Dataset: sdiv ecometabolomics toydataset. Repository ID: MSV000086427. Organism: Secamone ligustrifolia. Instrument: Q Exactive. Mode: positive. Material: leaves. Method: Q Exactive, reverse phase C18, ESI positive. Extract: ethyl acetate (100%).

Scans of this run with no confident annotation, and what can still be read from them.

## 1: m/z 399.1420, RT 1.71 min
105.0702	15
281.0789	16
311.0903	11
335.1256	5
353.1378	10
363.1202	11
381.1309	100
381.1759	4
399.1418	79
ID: Ion formula probably C20H24NaO7+. Confidence 0.82.
Peaks: m/z 105.0702 C8H9+; m/z 281.0789 C15H14NaO4+; m/z 311.0903 C16H16NaO5+ (loss of C4H8O2); m/z 335.1256 C19H20NaO4+ (loss of CH2O2 + H2O); m/z 353.1378 C19H22NaO5+ (loss of CH2O2); m/z 381.1309 C20H22NaO6+ (loss of H2O); m/z 399.1418 C20H24NaO7+ precursor

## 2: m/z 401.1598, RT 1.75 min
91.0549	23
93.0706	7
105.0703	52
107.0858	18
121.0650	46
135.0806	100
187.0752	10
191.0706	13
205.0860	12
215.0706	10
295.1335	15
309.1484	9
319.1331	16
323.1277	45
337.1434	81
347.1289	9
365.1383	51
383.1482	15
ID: Ion C22H25O7+, likely [M+H]+ of C22H24O7; structure open. Confidence 0.80.
Peaks: m/z 91.0549 C7H7+; m/z 93.0706 C7H9+; m/z 105.0703 C8H9+; m/z 107.0858 C8H11+; m/z 121.0650 C8H9O+; m/z 135.0806 C9H11O+; m/z 187.0752 C12H11O2+; m/z 191.0706 C11H11O3+; m/z 205.0860 C12H13O3+; m/z 215.0706 C13H11O3+; m/z 295.1335 C19H19O3+; m/z 319.1331 C21H19O3+ (loss of CH6O4); m/z 337.1434 C21H21O4+ (loss of CH2O2 + H2O); m/z 347.1289 C22H19O4+ (loss of 3 H2O)

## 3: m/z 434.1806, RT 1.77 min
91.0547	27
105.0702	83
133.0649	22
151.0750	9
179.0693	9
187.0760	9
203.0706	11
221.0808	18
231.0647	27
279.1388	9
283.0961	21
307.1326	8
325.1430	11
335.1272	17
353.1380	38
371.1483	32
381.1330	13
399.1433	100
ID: Low-mass fragments fit 105.0702 C8H9+, 91.0547 C7H7+.

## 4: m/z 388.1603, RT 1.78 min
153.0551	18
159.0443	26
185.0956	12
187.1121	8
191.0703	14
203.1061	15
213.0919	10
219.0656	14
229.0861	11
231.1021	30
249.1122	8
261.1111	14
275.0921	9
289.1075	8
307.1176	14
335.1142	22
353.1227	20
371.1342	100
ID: Ion formula probably C17H26NO9+. Confidence 0.81.
Peaks: m/z 153.0551 C8H9O3+; m/z 159.0443 C10H7O2+; m/z 187.1121 C13H15O+; m/z 191.0703 C11H11O3+; m/z 213.0919 C14H13O2+; m/z 229.0861 C14H13O3+; m/z 231.1021 C14H15O3+; m/z 249.1122 C14H17O4+; m/z 275.0921 C15H15O5+; m/z 289.1075 C16H17O5+ (loss of CH9NO4); m/z 307.1176 C16H19O6+ (loss of CH7NO3); m/z 335.1142 C17H19O7+ (loss of 2 H2O + NH3); m/z 371.1342 C17H23O9+ (loss of NH3)

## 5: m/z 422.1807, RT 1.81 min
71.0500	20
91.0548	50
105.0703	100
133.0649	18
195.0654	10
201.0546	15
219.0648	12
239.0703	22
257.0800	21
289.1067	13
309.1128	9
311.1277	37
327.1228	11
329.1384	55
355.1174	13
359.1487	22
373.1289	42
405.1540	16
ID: Ion formula probably C21H28NO8+. Confidence 0.50.
Peaks: m/z 71.0500 C4H7O+; m/z 91.0548 C7H7+; m/z 105.0703 C8H9+; m/z 133.0649 C9H9O+; m/z 195.0654 C10H11O4+; m/z 201.0546 C12H9O3+; m/z 309.1128 C19H17O4+; m/z 327.1228 C19H19O5+ (loss of C2H9NO3); m/z 329.1384 C19H21O5+ (loss of C2H7NO3); m/z 373.1289 C20H21O7+ (loss of CH7NO)

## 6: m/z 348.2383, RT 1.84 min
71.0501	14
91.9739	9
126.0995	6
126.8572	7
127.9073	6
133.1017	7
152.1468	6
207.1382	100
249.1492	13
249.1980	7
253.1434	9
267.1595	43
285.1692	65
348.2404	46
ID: Ion formula probably C17H34NO6+. Another ion of the same compound would help confirm this.

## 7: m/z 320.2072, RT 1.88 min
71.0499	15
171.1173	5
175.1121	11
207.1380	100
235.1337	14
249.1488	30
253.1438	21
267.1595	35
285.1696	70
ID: Ion formula probably C15H30NO6+. Confidence 0.79.
Peaks: m/z 71.0499 C4H7O+; m/z 171.1173 C13H15+; m/z 175.1121 C12H15O+; m/z 207.1380 C13H19O2+; m/z 235.1337 C14H19O3+ (loss of CH11NO3); m/z 249.1488 C15H21O3+ (loss of H9NO3); m/z 253.1438 C14H21O4+ (loss of CH9NO2); m/z 267.1595 C15H23O4+ (loss of 2 H2O + NH3); m/z 285.1696 C15H25O5+ (loss of H2O + NH3)

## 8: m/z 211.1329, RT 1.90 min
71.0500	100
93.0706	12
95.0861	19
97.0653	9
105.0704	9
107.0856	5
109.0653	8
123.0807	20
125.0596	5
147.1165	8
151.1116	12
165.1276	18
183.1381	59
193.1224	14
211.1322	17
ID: The ion is C12H19O3+. A better scan would help confirm this. Confidence 0.95.
Peaks: m/z 71.0500 C4H7O+; m/z 93.0706 C7H9+; m/z 95.0861 C7H11+; m/z 97.0653 C6H9O+; m/z 105.0704 C8H9+; m/z 107.0856 C8H11+; m/z 109.0653 C7H9O+; m/z 123.0807 C8H11O+ (loss of C4H8O2); m/z 125.0596 C7H9O2+ (loss of C5H10O); m/z 147.1165 C11H15+ (loss of CH2O2 + H2O); m/z 151.1116 C10H15O+ (loss of C2H4O2); m/z 165.1276 C11H17O+ (loss of CH2O2); m/z 183.1381 C11H19O2+ (loss of CO); m/z 193.1224 C12H17O2+ (loss of H2O); m/z 211.1322 C12H19O3+ precursor

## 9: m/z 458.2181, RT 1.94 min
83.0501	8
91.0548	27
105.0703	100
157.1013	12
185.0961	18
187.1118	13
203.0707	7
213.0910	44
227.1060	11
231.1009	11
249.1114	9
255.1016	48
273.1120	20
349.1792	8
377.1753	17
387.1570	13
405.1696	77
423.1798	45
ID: Ion formula probably C25H32NO7+. Confidence 0.57.
Peaks: m/z 83.0501 C5H7O+; m/z 91.0548 C7H7+; m/z 105.0703 C8H9+; m/z 157.1013 C12H13+; m/z 185.0961 C13H13O+; m/z 187.1118 C13H15O+; m/z 203.0707 C12H11O3+; m/z 213.0910 C14H13O2+; m/z 255.1016 C16H15O3+; m/z 377.1753 C24H25O4+ (loss of CH7NO3); m/z 405.1696 C25H25O5+ (loss of 2 H2O + NH3)

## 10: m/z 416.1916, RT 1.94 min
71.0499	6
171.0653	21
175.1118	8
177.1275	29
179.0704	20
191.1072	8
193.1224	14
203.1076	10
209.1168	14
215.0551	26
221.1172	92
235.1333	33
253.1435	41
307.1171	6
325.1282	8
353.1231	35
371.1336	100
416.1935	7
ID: Ion formula probably C19H30NO9+. Confidence 0.54.
Peaks: m/z 71.0499 C4H7O+; m/z 171.0653 C8H11O4+; m/z 175.1118 C12H15O+; m/z 177.1275 C12H17O+; m/z 179.0704 C10H11O3+; m/z 191.1072 C12H15O2+; m/z 193.1224 C12H17O2+; m/z 203.1076 C13H15O2+; m/z 215.0551 C9H11O6+; m/z 221.1172 C13H17O3+; m/z 235.1333 C14H19O3+; m/z 253.1435 C14H21O4+; m/z 325.1282 C16H21O7+ (loss of C3H9NO2); m/z 353.1231 C17H21O8+ (loss of C2H9NO); m/z 371.1336 C17H23O9+ (loss of C2H7N); m/z 416.1935 C19H30NO9+ precursor

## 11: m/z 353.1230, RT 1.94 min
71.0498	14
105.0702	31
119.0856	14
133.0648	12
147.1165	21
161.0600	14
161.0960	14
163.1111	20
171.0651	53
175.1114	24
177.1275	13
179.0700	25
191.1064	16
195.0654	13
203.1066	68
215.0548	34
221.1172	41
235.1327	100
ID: Ion C17H21O8+, likely [M+H]+ of C17H20O8; structure open. Confidence 0.71.
Peaks: m/z 71.0498 C4H7O+; m/z 105.0702 C8H9+; m/z 119.0856 C9H11+; m/z 133.0648 C9H9O+; m/z 147.1165 C11H15+; m/z 161.0600 C10H9O2+; m/z 161.0960 C11H13O+; m/z 171.0651 C8H11O4+; m/z 177.1275 C12H17O+; m/z 195.0654 C10H11O4+; m/z 203.1066 C13H15O2+; m/z 221.1172 C13H17O3+

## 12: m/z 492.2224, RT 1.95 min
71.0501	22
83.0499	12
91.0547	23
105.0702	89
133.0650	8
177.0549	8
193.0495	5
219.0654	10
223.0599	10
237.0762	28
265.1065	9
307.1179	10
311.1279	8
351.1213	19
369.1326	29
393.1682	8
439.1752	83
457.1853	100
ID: Ion C25H34NO9+, likely [M+NH4]+ of C25H30O9; structure open. Confidence 0.77.
Peaks: m/z 71.0501 C4H7O+; m/z 83.0499 C5H7O+; m/z 91.0547 C7H7+; m/z 105.0702 C8H9+; m/z 133.0650 C9H9O+; m/z 177.0549 C10H9O3+; m/z 193.0495 C10H9O4+; m/z 219.0654 C12H11O4+; m/z 237.0762 C12H13O5+; m/z 307.1179 C16H19O6+; m/z 311.1279 C19H19O4+; m/z 439.1752 C25H27O7+ (loss of 2 H2O + NH3)

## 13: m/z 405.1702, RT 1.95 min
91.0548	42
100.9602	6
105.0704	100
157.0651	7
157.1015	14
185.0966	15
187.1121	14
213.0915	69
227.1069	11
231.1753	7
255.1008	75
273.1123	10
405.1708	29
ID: Ion formula probably C25H25O5+. May be an in-source fragment. Confidence 0.65.
Peaks: m/z 91.0548 C7H7+; m/z 105.0704 C8H9+; m/z 157.0651 C11H9O+; m/z 157.1015 C12H13+; m/z 185.0966 C13H13O+; m/z 187.1121 C13H15O+; m/z 213.0915 C14H13O2+; m/z 227.1069 C15H15O2+; m/z 273.1123 C16H17O4+; m/z 405.1708 C25H25O5+ precursor

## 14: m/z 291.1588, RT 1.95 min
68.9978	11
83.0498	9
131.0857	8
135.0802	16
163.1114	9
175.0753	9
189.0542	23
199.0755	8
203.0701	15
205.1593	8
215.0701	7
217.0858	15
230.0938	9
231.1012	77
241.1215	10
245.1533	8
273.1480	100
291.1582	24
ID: The ion is C17H23O4+.

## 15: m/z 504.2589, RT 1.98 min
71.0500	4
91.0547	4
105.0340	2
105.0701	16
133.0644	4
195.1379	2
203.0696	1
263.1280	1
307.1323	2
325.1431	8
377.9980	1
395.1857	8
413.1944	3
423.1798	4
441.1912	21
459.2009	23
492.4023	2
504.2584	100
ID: Low-mass fragments fit 105.0701 C8H9+, 91.0547 C7H7+, 71.0500 C4H7O+.

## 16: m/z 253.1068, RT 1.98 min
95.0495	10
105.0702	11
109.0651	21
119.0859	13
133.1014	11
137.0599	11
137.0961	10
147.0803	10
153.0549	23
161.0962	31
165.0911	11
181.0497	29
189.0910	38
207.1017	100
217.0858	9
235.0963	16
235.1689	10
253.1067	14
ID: Ion C13H17O5+, likely [M+H]+ of C13H16O5; structure open. Confidence 0.82.
Peaks: m/z 95.0495 C6H7O+; m/z 105.0702 C8H9+; m/z 109.0651 C7H9O+; m/z 119.0859 C9H11+; m/z 133.1014 C10H13+; m/z 137.0599 C8H9O2+; m/z 137.0961 C9H13O+; m/z 147.0803 C10H11O+; m/z 153.0549 C8H9O3+; m/z 161.0962 C11H13O+ (loss of C2H4O4); m/z 165.0911 C10H13O2+ (loss of C3H4O3); m/z 181.0497 C9H9O4+ (loss of C4H8O); m/z 189.0910 C12H13O2+ (loss of CH2O2 + H2O); m/z 207.1017 C12H15O3+ (loss of CH2O2); m/z 217.0858 C13H13O3+ (loss of 2 H2O); m/z 253.1067 C13H17O5+ precursor

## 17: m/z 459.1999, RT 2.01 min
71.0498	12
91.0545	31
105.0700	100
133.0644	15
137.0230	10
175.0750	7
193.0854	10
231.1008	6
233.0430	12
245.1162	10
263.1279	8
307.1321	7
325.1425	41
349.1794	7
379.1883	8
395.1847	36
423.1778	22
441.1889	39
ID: Ion formula probably C25H31O8+. Another ion of the same compound would help confirm this.

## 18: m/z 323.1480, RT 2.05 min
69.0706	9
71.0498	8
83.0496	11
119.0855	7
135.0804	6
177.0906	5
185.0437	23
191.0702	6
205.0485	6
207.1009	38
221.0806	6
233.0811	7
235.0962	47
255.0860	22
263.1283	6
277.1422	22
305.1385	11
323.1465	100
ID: Losses from the precursor: H2O to 305.1385, C2H4O2 to 263.1283, C5H8 to 255.0860, C6H10O4 to 177.0906. Low-mass fragments fit 119.0855 C9H11+, 83.0496 C5H7O+, 71.0498 C4H7O+, 69.0706 C5H9+.

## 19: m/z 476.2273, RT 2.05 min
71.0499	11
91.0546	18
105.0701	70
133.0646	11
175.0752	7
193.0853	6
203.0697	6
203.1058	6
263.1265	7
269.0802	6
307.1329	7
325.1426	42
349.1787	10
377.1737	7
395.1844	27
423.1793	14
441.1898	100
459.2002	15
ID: Low-mass fragments fit 105.0701 C8H9+, 91.0546 C7H7+, 71.0499 C4H7O+.

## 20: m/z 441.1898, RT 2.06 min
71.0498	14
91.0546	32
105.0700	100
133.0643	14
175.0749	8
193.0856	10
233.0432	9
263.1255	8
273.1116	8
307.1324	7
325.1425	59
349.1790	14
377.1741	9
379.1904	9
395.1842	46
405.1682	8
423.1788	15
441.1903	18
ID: Ion formula probably C25H29O7+. A better scan would help confirm this.

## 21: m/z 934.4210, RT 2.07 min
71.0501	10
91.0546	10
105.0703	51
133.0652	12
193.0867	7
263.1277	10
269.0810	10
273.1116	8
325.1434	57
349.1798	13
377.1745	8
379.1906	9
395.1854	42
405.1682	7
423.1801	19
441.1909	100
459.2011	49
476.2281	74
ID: Low-mass fragments fit 105.0703 C8H9+, 91.0546 C7H7+, 71.0501 C4H7O+.

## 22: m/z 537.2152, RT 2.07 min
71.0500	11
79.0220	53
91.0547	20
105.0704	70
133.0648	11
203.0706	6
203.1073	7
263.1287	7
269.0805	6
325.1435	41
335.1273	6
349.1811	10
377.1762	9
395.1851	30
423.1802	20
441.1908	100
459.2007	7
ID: Low-mass fragments fit 105.0704 C8H9+, 91.0547 C7H7+, 71.0500 C4H7O+.

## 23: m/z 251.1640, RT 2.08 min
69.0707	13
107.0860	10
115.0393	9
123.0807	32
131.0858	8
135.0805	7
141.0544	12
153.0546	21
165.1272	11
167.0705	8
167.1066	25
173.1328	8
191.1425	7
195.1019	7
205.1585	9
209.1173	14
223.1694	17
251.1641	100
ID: Ion C15H23O3+, likely [M+H]+ of C15H22O3; structure open. Confidence 0.83.
Peaks: m/z 69.0707 C5H9+; m/z 107.0860 C8H11+; m/z 115.0393 C5H7O3+; m/z 123.0807 C8H11O+; m/z 131.0858 C10H11+; m/z 135.0805 C9H11O+; m/z 141.0544 C7H9O3+; m/z 153.0546 C8H9O3+ (loss of C7H14); m/z 165.1272 C11H17O+ (loss of C4H6O2); m/z 167.0705 C9H11O3+ (loss of C6H12); m/z 167.1066 C10H15O2+ (loss of C5H8O); m/z 173.1328 C13H17+ (loss of C2H6O3); m/z 195.1019 C11H15O3+ (loss of C4H8); m/z 205.1585 C14H21O+ (loss of CH2O2); m/z 209.1173 C12H17O3+ (loss of C3H6); m/z 223.1694 C14H23O2+ (loss of CO); m/z 251.1641 C15H23O3+ precursor

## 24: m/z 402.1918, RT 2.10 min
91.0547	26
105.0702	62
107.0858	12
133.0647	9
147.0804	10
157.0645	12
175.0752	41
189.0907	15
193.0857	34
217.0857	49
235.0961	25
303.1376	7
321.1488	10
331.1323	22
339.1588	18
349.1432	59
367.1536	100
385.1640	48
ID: Low-mass fragments fit 107.0858 C8H11+, 105.0702 C8H9+, 91.0547 C7H7+.

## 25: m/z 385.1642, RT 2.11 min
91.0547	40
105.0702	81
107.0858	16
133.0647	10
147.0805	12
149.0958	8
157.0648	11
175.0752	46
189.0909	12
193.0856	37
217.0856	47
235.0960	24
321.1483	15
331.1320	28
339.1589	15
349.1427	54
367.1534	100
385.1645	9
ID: The ion is C22H25O6+.
